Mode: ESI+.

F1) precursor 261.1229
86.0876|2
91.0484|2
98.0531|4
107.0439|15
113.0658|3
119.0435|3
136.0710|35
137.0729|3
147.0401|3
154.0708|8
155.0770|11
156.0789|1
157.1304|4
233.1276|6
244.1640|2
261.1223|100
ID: Composition C14H17N2O3+; not identified further. This scan alone may not settle the call. Elutes at 91 s.

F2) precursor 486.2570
84.0362|9
102.0486|7
129.0608|14
147.0727|6
229.1532|100 (C11H21N2O3+)
230.1558|10
240.0971|8 (C10H14N3O4+)
258.1078|16 (C10H16N3O5+)
ID: Tentative composition C21H36N5O8+. Elutes at 77 s.

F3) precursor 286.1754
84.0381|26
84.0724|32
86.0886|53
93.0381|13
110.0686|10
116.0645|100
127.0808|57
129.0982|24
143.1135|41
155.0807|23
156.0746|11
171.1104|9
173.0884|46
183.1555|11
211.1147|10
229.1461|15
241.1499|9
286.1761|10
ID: Tentative composition C13H24N3O4+. This scan alone may not settle the call. Much of the strong signal is not assigned to this ion. Elutes at 74 s.

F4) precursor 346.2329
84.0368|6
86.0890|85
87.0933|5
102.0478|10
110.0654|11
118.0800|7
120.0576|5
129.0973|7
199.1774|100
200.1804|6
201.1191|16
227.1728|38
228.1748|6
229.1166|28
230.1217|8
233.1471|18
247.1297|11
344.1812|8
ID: Likely formula C16H31N3O5 ([M+H]+, ion C16H32N3O5+). Elutes at 74 s.

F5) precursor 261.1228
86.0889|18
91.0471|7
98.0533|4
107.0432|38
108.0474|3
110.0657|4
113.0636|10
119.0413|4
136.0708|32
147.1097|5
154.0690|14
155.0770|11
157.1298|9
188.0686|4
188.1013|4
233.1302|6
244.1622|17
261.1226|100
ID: Likely formula C14H16N2O3 ([M+H]+, ion C14H17N2O3+). Much of the strong signal is not assigned to this ion. Elutes at 84 s.

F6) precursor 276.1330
84.0375|16
84.0721|8
110.0633|6
120.0761|71 (C3H10N3O2+)
121.0751|14 (C7H9N2+)
186.0891|5
188.0680|7
231.1106|89 (C13H15N2O2+ loss of CH3NO)
232.1156|13
253.0816|4
259.0684|6
259.1053|100 (C14H15N2O3+ loss of NH3)
260.1066|19
276.1324|9 (C14H18N3O3+ precursor)
ID: Tentative composition C14H18N3O3+. Elutes at 73 s.
Candidates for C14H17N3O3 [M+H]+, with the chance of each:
45% Cyclo(S-Phe-S-Gln), NC(=O)CCC1NC(=O)C(Cc2ccccc2)NC1=O
55% something else

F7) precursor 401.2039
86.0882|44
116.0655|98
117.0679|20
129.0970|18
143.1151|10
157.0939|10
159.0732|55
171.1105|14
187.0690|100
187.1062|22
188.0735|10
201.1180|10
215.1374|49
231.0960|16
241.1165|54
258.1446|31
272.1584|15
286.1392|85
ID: Tentative composition C17H29N4O7+. Elutes at 75 s.

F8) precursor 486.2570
84.0361|12
86.0908|7
102.0486|9
129.0604|21
147.0696|7
203.0988|4
227.0995|4
229.1530|100 (C11H21N2O3+)
230.1561|11
240.0963|14 (C10H14N3O4+)
244.1272|9 (C10H18N3O4+)
258.1089|19
ID: Tentative composition C21H36N5O8+. Elutes at 75 s.

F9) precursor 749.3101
84.0369|10
102.0484|9
120.0755|92 (C3H10N3O2+)
121.0760|13
147.0722|27
165.0985|41 (C4H13N4O3+)
186.0864|17 (C7H12N3O3+)
242.0785|12 (C10H8N7O+)
258.1042|10 (C5H16N5O7+)
259.1049|10
276.1312|48
328.1169|13
345.1592|14
474.1943|21
475.1975|11
603.2435|13
604.2421|11
749.3081|100 (C32H45N8O13+ precursor)
ID: Likely formula C32H44N8O13 ([M+H]+, ion C32H45N8O13+). Elutes at 74 s.
Candidates, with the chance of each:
17% C=C(NC(=O)C(CCC(N)=O)NC(=O)C(N)Cc1ccccc1)C(=O)NC(CCC(=O)O)C(=O)NC(CCC(=O)O)C(=O)NC(CCC(N)=O)C(=O)O as [M+H]+ (in silico)
7% NC(=O)CCC(NC(=O)C(CCC(=O)O)NC(=O)C(CCC(=O)O)NC(=O)C(CO)NC(=O)C(CCC(N)=O)NC(=O)C(N)Cc1ccccc1)C(=O)O as [M+H-H2O]+
76% something else

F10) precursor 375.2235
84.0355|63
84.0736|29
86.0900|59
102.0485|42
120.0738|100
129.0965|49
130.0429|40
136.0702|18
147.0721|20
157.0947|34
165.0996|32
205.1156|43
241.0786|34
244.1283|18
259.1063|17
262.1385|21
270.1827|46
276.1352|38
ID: Composition C16H31N4O6+; not identified further. This scan alone may not settle the call. Much of the strong signal is not assigned to this ion. Elutes at 73 s.

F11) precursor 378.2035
116.0652|100
117.0686|5
119.0440|5 (C3H7N2O3+)
136.0715|76 (C3H10N3O3+)
137.0736|6
215.1396|4 (C10H19N2O3+)
235.1430|96 (C13H19N2O2+)
236.1450|10
263.1392|39 (C14H19N2O3+)
264.1398|5
ID: Likely formula C19H27N3O5 ([M+H]+, ion C19H28N3O5+). Likely class: Carboxylic acids and derivatives. Elutes at 88 s.
Candidates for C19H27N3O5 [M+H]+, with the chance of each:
15% Tyr-Val-Pro, CC(C)C(NC(=O)C(N)Cc1ccc(O)cc1)C(=O)N1CCCC1C(=O)O
7% Val-Tyr-Pro, CC(C)C(N)C(=O)NC(Cc1ccc(O)cc1)C(=O)N1CCCC1C(=O)O
78% something else

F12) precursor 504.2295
84.0363|25
86.0876|29
129.0605|16
132.0947|14
133.0553|54
182.0398|15 (C3H8N3O6+)
197.1253|15 (C5H17N4O4+)
199.0660|10
216.0950|21
243.1314|64
244.0895|100
245.0936|11
261.1413|25
356.1091|14
373.1348|60 (C14H21N4O8+)
374.1405|10
487.2019|18 (C20H31N4O10+ loss of NH3)
504.2325|36 (C20H34N5O10+ precursor)
ID: Tentative composition C20H34N5O10+. Elutes at 72 s.

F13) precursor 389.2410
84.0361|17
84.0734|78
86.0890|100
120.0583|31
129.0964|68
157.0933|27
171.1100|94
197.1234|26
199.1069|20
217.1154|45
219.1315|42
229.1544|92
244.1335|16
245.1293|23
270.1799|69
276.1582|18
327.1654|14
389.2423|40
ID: Tentative composition C17H33N4O6+. This scan alone may not settle the call. Elutes at 90 s.

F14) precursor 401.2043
84.0364|10
86.0898|27
116.0658|52
129.0967|9
133.0564|5
159.0725|48
185.1248|10
187.0702|42 (C7H11N2O4+)
187.1066|100 (C8H15N2O3+)
187.1417|23
188.1124|7
215.1381|34 (C10H19N2O3+)
233.1132|5 (C9H17N2O5+)
241.1178|28 (C11H17N2O4+)
244.1635|6 (C11H22N3O3+)
258.1438|21 (C11H20N3O4+)
284.1138|5 (C13H18NO6+)
286.1399|41 (C12H20N3O5+)
ID: Likely formula C17H28N4O7 ([M+H]+, ion C17H29N4O7+). This scan alone may not settle the call. Elutes at 77 s.

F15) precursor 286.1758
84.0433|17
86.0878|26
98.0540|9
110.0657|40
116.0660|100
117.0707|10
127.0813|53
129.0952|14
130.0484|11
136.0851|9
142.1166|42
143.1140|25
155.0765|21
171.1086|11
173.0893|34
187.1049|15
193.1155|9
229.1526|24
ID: Likely formula C13H23N3O4 ([M+H]+, ion C13H24N3O4+). Much of the strong signal is not assigned to this ion. Elutes at 75 s.

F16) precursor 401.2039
86.0895|41
116.0654|100
133.0545|11
159.0728|58
187.0706|99 (C7H11N2O4+)
187.1054|93
187.1416|12
188.1068|14
215.1372|51 (C10H19N2O3+)
227.1026|7 (C10H15N2O4+)
231.0971|13 (C9H15N2O5+)
241.1169|52 (C11H17N2O4+)
242.1211|10
258.1428|16 (C11H20N3O4+)
286.1400|93 (C12H20N3O5+)
287.1378|12 (C16H19N2O3+)
383.2272|10
399.1781|9
ID: Likely formula C17H28N4O7 ([M+H]+, ion C17H29N4O7+). Likely class: Carboxylic acids and derivatives. Elutes at 76 s.

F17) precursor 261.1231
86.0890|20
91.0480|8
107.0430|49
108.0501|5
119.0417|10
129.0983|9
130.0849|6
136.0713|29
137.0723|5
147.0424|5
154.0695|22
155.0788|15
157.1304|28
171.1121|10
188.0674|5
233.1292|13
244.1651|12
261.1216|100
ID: Tentative composition C14H17N2O3+. Much of the strong signal is not assigned to this ion. Elutes at 85 s.

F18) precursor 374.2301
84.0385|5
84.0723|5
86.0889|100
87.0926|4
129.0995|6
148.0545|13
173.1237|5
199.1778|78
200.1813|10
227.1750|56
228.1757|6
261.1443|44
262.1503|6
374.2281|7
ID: Likely formula C17H31N3O6 ([M+H]+, ion C17H32N3O6+). Much of the strong signal is not assigned to this ion. Elutes at 79 s.

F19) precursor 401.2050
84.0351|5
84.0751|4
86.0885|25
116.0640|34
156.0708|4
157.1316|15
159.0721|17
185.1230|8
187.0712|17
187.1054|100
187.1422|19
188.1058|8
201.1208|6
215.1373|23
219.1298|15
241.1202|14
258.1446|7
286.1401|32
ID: Composition C17H29N4O7+; not identified further. This scan alone may not settle the call. Elutes at 78 s.

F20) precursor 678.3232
130.0459|6
147.0717|7
165.0707|6
189.0748|7 (C8H13O5+)
190.0587|30
193.0687|9
217.0707|12
235.0808|56
236.0830|11
244.1277|27 (C10H18N3O4+)
294.1212|9
304.1034|40
305.1075|8
322.1155|34
323.1155|5
417.1910|9
435.1996|25
678.3232|100 (C29H44N9O10+ precursor)
ID: Tentative composition C29H44N9O10+. Elutes at 88 s.

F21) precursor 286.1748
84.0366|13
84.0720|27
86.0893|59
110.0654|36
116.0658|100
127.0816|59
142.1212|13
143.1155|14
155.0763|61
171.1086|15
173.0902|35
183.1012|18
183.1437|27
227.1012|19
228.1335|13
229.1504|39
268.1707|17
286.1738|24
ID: Tentative composition C13H24N3O4+. This scan alone may not settle the call. Much of the strong signal is not assigned to this ion. Elutes at 74 s.

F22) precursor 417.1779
86.0896|50
125.0660|30
159.0886|66
169.1304|21
183.1469|36
197.1255|41
211.1413|26
219.1310|18
229.1533|14
256.1436|52 (C15H18N3O+)
284.1391|97 (C16H18N3O2+)
303.0957|31 (C15H15N2O5+)
310.2130|22
316.1872|95 (C17H24N4O2+•)
317.1924|17
320.1265|44
415.2567|80
417.1779|100 (C20H25N4O6+ precursor)
ID: Likely O=C(O)CC(NC(=O)C(Cc1c[nH]c2ccccc12)NC(=O)C1CCCN1)C(=O)O or a close isomer (C20H24N4O6, [M+H]+). Elutes at 89 s.
Candidates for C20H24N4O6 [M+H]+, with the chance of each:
76% O=C(O)CC(NC(=O)C(Cc1c[nH]c2ccccc12)NC(=O)C1CCCN1)C(=O)O
24% something else

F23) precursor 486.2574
84.0365|14
102.0487|11
129.0603|18
147.0716|9
229.1531|100 (C11H21N2O3+)
230.1120|5 (C9H16N3O4+)
230.1553|11
240.0951|9
258.1076|19 (C10H16N3O5+)
ID: Tentative composition C21H36N5O8+. Elutes at 76 s.

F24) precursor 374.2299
84.0379|6
86.0889|100
87.0922|7
129.0985|8
148.0557|16
199.1790|82 (C11H23N2O+)
200.1820|7
227.1742|50 (C12H23N2O2+)
247.1090|5
261.1445|55 (C11H21N2O5+)
262.1478|5
266.1361|5 (C14H20NO4+)
ID: Likely formula C17H31N3O6 ([M+H]+, ion C17H32N3O6+). Elutes at 80 s.
Candidates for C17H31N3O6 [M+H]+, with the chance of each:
11% Leu-Leu-Glu, CC(C)CC(N)C(=O)NC(CC(C)C)C(=O)NC(CCC(=O)O)C(=O)O
8% Ile-Leu-Glu, CCC(C)C(N)C(=O)NC(CC(C)C)C(=O)NC(CCC(=O)O)C(=O)O
4% Leu-Ile-Glu, CCC(C)C(NC(=O)C(N)CC(C)C)C(=O)NC(CCC(=O)O)C(=O)O
4% Ile-Ile-Glu, CCC(C)C(N)C(=O)NC(C(=O)NC(CCC(=O)O)C(=O)O)C(C)CC
73% something else

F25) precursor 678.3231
147.0716|12
165.0744|9 (C6H13O5+)
189.0747|14 (C8H13O5+)
190.0586|28
193.0690|9
217.0716|15
235.0816|75
236.0839|9
244.1280|23
294.1178|15
304.1048|52
305.1043|10
322.1136|33
323.1170|7
389.1928|7
417.1890|10
435.1992|20
678.3237|100 (C29H44N9O10+ precursor)
ID: Tentative composition C29H44N9O10+. Elutes at 86 s.

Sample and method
Organism listed for the study: Homo sapiens
Mass spectrometer: maXis
Study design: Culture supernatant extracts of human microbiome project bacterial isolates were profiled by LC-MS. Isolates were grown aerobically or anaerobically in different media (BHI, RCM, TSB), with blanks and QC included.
Medium: tryptic soy broth
Strain: Campylobacter coli JV20
Material: culture supernatant
Method: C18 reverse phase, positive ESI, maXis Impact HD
Extract: SPE, 100% methanol elution
Setting: aerobic
Title: HMP cultures full set
Tags: bacteria, cultures, gut
